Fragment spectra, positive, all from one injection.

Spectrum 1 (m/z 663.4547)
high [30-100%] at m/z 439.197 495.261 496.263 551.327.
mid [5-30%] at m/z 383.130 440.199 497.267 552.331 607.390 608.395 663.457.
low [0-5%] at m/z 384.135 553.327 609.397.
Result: The ion is C42H64O4P+. This scan alone may not settle the call. RT 7.9 min.

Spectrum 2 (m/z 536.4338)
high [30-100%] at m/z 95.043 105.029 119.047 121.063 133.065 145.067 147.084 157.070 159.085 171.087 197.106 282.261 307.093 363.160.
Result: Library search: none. No formula scored well. Low-mass fragments fit 171.087 C6H11N4O2+. RT 8.5 min.

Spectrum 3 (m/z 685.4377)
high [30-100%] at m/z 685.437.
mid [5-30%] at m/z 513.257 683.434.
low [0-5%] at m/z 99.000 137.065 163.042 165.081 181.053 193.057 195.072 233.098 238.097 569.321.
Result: The ion is C42H63NaO4P+. This ion alone may not settle the call. RT 8.0 min.

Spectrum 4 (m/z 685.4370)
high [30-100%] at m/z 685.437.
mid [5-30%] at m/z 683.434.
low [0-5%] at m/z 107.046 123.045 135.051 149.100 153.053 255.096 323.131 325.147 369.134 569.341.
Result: The ion is C42H63NaO4P+. This ion alone may not settle the call. RT 8.2 min.

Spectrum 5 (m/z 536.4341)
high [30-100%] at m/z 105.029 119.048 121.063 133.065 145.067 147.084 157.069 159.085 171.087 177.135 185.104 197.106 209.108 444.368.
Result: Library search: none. No formula scored well. Low-mass fragments fit 171.087 C6H11N4O2+. RT 8.5 min.

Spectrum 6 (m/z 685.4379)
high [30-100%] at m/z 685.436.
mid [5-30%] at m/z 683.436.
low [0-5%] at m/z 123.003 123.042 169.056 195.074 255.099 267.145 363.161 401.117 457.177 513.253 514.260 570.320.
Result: The ion is C42H63NaO4P+. This ion alone may not settle the call. RT 8.1 min.

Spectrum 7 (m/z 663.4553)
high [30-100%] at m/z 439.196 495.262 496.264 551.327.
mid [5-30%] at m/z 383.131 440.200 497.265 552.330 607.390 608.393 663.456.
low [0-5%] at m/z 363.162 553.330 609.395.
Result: The ion is C42H64O4P+. This scan alone may not settle the call. RT 7.9 min.

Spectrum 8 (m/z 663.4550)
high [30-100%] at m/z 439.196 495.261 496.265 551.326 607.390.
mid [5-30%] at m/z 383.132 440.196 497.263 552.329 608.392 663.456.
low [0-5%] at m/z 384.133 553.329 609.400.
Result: The ion is C42H64O4P+. This scan alone may not settle the call. Some main peaks are unassigned, so the spectrum may be mixed. RT 8.5 min.

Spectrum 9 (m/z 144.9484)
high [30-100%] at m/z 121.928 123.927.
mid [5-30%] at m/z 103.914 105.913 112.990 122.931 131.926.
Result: Likely inorganic or metal-containing ion. (p = 0.80). RT 8.3 min.

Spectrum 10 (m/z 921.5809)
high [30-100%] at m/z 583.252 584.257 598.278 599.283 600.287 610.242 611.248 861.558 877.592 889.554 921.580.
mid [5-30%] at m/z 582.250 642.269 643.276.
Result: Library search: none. No formula scored well. Losses from the precursor: CH4O to 889.554, C2H4O2 to 861.558. RT 8.4 min.

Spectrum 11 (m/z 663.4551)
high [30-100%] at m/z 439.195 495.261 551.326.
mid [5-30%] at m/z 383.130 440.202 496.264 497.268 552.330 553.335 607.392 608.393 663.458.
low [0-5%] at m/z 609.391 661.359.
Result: The ion is C42H64O4P+. This scan alone may not settle the call. RT 8.0 min.

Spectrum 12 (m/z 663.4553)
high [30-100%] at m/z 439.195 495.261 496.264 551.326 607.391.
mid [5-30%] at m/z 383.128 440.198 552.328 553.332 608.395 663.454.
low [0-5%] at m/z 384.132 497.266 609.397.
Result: The ion is C42H64O4P+. This scan alone may not settle the call. RT 8.5 min.

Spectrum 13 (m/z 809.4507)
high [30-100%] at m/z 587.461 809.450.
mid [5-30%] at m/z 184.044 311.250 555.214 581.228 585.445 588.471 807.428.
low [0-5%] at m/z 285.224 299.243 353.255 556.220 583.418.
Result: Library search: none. No formula scored well. RT 8.1 min.

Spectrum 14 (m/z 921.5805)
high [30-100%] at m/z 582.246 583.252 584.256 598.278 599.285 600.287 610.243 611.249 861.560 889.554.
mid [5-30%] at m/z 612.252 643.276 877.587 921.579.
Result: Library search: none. No formula scored well. Losses from the precursor: CH4O to 889.554, CO2 to 877.587, C2H4O2 to 861.560. RT 8.4 min.

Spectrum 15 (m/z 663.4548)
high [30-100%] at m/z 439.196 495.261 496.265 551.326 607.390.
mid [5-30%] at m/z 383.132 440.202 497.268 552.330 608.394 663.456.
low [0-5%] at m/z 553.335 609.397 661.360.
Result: The ion is C42H64O4P+. This scan alone may not settle the call. Some main peaks are unassigned, so the spectrum may be mixed. RT 8.5 min.

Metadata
Species: Pseudo-nitzschia multistriata
Instrument: impact HD
Preparation in this study: Cells dried and extracted with methanol; supernatants extracted by C18 solid phase extraction and eluted with methanol. UPLC Kinetex C18 column, Bruker Maxis Impact Q-TOF, ESI positive mode.
Material: cells (endometabolome)
Title: Pseudo-nitzschia multistriata
Keywords: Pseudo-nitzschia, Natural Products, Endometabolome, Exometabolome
